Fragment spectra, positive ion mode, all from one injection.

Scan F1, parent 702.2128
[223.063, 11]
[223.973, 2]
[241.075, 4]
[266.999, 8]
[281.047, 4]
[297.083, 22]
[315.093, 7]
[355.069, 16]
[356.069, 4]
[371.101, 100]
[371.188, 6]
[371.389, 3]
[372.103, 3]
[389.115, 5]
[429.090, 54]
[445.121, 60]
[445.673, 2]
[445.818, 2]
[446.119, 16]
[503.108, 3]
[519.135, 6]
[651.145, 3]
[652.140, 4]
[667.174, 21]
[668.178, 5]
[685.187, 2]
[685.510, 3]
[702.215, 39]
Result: Reads as siloxane background ion. This scan alone may not settle the call. (p = 0.93). It comes off at 6.5 min.

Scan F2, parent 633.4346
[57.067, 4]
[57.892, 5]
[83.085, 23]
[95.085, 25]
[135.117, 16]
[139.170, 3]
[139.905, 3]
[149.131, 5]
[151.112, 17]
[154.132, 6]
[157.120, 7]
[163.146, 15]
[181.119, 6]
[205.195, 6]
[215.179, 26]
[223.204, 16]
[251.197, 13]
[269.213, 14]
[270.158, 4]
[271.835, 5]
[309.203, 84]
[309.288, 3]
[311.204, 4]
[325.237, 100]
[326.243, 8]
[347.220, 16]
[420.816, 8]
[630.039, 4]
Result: Best ion formula, uncertain: C35H62NaO8+. This ion alone may not settle the call. (p = 0.59). It comes off at 6.6 min.
Peak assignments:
  325.237 C19H33O4+
  311.204 C14H31O7+
  251.197 C14H28NaO2+
  215.179 C16H23+
  205.195 C15H25+
  181.119 C9H18NaO2+
  151.112 C10H15O+
  135.117 C10H15+
  95.085 C7H11+
  83.085 C6H11+

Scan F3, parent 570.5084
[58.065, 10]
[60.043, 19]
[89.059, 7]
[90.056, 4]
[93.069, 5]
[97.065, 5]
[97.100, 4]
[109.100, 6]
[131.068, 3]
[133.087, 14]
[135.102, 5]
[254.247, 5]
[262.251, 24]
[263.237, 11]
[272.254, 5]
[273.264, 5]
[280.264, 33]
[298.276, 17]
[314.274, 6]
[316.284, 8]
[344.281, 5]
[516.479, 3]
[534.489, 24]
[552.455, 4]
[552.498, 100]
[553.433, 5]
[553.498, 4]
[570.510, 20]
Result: A weak lead: Cer 34:1;O4, C34H67NO5, [M+H]+. (p = 0.63). It comes off at 6.7 min.
Peak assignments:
  570.510 C34H68NO5+ (precursor)
  552.498 C34H66NO4+ (loss of H2O)
  534.489 C34H64NO3+ (loss of 2 H2O)
  316.284 C18H38NO3+
  280.264 C18H34NO+
  263.237 C18H31O+
  262.251 C18H32N+
  254.247 C16H32NO+
  135.102 C6H15O3+
  97.065 C6H9O+
  93.069 C7H9+
  60.043 C2H6NO+
  58.065 C3H8N+

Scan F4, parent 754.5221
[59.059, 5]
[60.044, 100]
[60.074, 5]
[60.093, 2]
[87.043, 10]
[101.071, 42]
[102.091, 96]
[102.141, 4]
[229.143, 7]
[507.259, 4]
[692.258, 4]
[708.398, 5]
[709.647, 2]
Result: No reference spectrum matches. No formula scored well. Fragments with one fitting formula: 101.071 C4H9N2O+, 87.043 C4H7O2+, 60.044 C2H6NO+, 59.059 C2H7N2+. It comes off at 6.7 min.

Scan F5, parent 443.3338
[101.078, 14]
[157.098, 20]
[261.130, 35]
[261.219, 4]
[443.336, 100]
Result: The ion is C23H48NaO6+. This scan alone may not settle the call. (p = 0.92). It comes off at 6.8 min.
Structure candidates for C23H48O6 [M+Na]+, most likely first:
  2-[2-[2-[2-(2-tridecoxyethoxy)ethoxy]ethoxy]ethoxy]ethanol, CCCCCCCCCCCCCOCCOCCOCCOCCOCCO, p=12%
  CCCCCCCCC(CCCC)OCCOCCOCCOCCOCCO, p=7%
  CCCCCCCC(CCCCC)OCCOCCOCCOCCOCCO, p=5%
  CC(C)CCCCCCCCCCOCCOCCOCCOCCOCCO, p=4%
  CCCCCCCCCC(CCC)OCCOCCOCCOCCOCCO, p=3%
  other, p=69%
Peak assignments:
  443.336 C23H48NaO6+ (precursor)
  261.130 C10H22NaO6+

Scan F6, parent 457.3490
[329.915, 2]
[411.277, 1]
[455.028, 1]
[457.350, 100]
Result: Best ion formula, uncertain: C24H50NaO6+. This scan alone may not settle the call. It comes off at 6.8 min.

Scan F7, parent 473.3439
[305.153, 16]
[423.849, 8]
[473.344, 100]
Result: Best ion formula, uncertain: C24H50NaO7+. This scan alone may not settle the call. It comes off at 6.8 min.

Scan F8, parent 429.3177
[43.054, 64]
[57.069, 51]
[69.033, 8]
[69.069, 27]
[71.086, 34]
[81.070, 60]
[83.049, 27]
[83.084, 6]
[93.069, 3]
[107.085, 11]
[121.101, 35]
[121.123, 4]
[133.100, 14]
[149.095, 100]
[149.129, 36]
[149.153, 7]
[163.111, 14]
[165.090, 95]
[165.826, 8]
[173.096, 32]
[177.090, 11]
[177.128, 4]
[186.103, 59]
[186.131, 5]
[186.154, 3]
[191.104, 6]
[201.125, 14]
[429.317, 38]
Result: Best ion formula, uncertain: C22H46NaO6+. This scan alone may not settle the call. (p = 0.62). It comes off at 6.9 min.
Peak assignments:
  429.317 C22H46NaO6+ (precursor)
  177.128 C12H17O+
  165.090 C10H13O2+
  163.111 C11H15O+
  149.095 C10H13O+
  133.100 C10H13+
  121.101 C9H13+
  107.085 C8H11+
  83.049 C5H7O+
  81.070 C6H9+
  71.086 C5H11+
  69.069 C5H9+
  69.033 C4H5O+
  57.069 C4H9+
  43.054 C3H7+

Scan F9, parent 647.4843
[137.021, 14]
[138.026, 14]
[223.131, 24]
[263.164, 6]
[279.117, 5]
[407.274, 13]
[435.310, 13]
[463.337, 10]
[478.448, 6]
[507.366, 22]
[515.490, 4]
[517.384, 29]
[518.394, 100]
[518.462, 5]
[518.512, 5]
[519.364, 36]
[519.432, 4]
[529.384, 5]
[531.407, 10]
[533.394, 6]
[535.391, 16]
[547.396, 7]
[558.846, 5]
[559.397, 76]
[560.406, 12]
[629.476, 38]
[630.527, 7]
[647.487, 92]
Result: Best ion formula, uncertain: C37H68NaO7+. This ion alone may not settle the call. (p = 0.59). It comes off at 7.0 min.
Peak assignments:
  647.487 C37H68NaO7+ (precursor)
  629.476 C37H66NaO6+ (loss of H2O)
  560.406 C32H57NaO6+•
  559.397 C32H56NaO6+ (loss of C5H12O)
  547.396 C31H56NaO6+
  529.384 C31H54NaO5+
  519.364 C29H52NaO6+
  517.384 C30H54NaO5+
  463.337 C26H48NaO5+
  407.274 C22H40NaO5+
  263.164 C16H23O3+
  137.021 C5H6NaO3+

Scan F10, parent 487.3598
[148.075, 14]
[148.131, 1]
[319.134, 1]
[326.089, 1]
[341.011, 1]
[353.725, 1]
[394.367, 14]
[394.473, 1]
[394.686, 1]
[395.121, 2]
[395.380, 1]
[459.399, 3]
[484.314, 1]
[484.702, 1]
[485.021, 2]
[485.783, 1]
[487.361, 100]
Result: Best ion formula, uncertain: C25H52NaO7+. This scan alone may not settle the call. It comes off at 7.0 min.

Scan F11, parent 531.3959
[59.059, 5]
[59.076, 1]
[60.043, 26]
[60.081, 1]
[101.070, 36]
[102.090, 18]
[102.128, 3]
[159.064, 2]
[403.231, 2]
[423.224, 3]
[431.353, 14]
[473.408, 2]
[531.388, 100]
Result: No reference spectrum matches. Candidate ion formulas, none certain: C35H51N2O2+, score 0.11. Fragments with one fitting formula: 102.128 C6H16N+, 101.070 C4H9N2O+, 60.043 C2H6NO+, 59.059 C2H7N2+. It comes off at 7.0 min.

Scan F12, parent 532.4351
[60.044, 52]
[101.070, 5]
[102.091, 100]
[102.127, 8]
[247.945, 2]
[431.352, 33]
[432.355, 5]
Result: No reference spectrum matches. Candidate ion formulas, none certain: C33H58NO4+, score 0.86. Under C33H58NO4+: peaks explained: 431.352 C28H47O3+, 102.127 C6H16N+, 102.091 C5H12NO+, 60.044 C2H6NO+. It comes off at 7.0 min.

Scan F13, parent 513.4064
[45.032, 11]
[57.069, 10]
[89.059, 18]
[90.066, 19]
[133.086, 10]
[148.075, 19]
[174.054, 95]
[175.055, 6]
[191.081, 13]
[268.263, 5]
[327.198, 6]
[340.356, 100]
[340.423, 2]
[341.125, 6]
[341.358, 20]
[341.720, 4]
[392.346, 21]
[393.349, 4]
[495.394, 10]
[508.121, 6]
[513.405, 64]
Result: Ion C32H53N2O3+, likely [M+H]+ of C32H52N2O3; structure open. (p = 0.86). It comes off at 7.1 min.
Peak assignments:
  513.405 C32H53N2O3+ (precursor)
  495.394 C32H51N2O2+ (loss of H2O)
  340.356 C22H46NO+
  268.263 C17H34NO+
  191.081 C10H11N2O2+
  174.054 C10H8NO2+
  148.075 C9H10NO+
  57.069 C4H9+
  45.032 C2H5O+

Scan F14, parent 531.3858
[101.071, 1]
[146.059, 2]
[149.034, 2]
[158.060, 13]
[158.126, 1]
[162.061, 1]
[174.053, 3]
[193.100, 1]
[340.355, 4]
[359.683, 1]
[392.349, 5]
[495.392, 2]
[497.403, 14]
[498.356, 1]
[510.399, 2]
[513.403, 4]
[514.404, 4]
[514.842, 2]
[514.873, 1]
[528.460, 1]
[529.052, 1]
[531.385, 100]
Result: Best ion formula, uncertain: C27H56NaO8+. This ion alone may not settle the call. It comes off at 7.1 min.

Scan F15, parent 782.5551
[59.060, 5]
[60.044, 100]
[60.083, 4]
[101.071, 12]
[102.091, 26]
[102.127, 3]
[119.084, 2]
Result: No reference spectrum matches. No formula scored well. Fragments with one fitting formula: 101.071 C4H9N2O+, 60.044 C2H6NO+. It comes off at 7.2 min.

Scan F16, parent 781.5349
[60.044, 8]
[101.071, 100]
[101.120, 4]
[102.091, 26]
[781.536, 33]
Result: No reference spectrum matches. No formula scored well. Fragments with one fitting formula: 101.071 C4H9N2O+, 60.044 C2H6NO+. It comes off at 7.2 min.

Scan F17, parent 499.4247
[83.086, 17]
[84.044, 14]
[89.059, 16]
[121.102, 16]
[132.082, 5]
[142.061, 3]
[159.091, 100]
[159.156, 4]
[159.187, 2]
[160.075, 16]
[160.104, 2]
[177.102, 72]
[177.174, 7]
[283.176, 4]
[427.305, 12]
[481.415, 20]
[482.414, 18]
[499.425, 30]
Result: Tentatively N-behenoyl-5-hydroxytryptamide, CCCCCCCCCCCCCCCCCCCCCC(=O)NCCc1c[nH]c2ccc(O)cc12 or a related isomer (C32H54N2O2, [M+H]+). Likely class: Indoles and derivatives. (p = 0.67). It comes off at 7.2 min.
Structure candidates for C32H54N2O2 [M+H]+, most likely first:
  N-behenoyl-5-hydroxytryptamide, CCCCCCCCCCCCCCCCCCCCCC(=O)NCCc1c[nH]c2ccc(O)cc12, p=23%
  other, p=77%
Peak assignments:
  499.425 C32H55N2O2+ (precursor)
  481.415 C32H53N2O+ (loss of H2O)
  177.102 C10H13N2O+
  160.075 C10H10NO+
  159.091 C10H11N2+
  84.044 C4H6NO+
  83.086 C6H11+

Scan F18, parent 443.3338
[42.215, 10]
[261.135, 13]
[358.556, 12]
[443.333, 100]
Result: Best ion formula, uncertain: C23H48NaO6+. This scan alone may not settle the call. It comes off at 7.3 min.

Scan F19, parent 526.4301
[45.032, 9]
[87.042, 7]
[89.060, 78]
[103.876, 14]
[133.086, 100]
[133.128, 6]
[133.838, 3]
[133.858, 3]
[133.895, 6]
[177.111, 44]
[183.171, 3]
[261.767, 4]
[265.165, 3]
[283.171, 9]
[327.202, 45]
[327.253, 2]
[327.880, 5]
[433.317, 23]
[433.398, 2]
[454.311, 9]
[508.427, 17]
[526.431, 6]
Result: Ion C27H60NO8+, likely [M+NH4]+ of C27H56O8; structure open. This scan alone may not settle the call. (p = 0.88). It comes off at 7.3 min.
Structure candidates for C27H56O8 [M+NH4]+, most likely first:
  CCCCCCCCCCCCCOCCOCCOCCOCCOCCOCCOCCO, p=10%
  CCCCCCCCCCCC(C)OCCOCCOCCOCCOCCOCCOCCO (in silico), p=9%
  CC(C)CCCCCCCCCCOCCOCCOCCOCCOCCOCCOCCO, p=4%
  CCCCC(CCCC)(CCCC)OCCOCCOCCOCCOCCOCCOCCO, p=4%
  other, p=73%
Peak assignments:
  526.431 C27H60NO8+ (precursor)
  327.202 C14H31O8+
  45.032 C2H5O+

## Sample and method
Organism or sample type: Thapsia garganica
Preparation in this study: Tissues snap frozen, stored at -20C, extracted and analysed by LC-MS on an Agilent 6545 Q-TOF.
Title: Thapsia Chemical Defense
Accession: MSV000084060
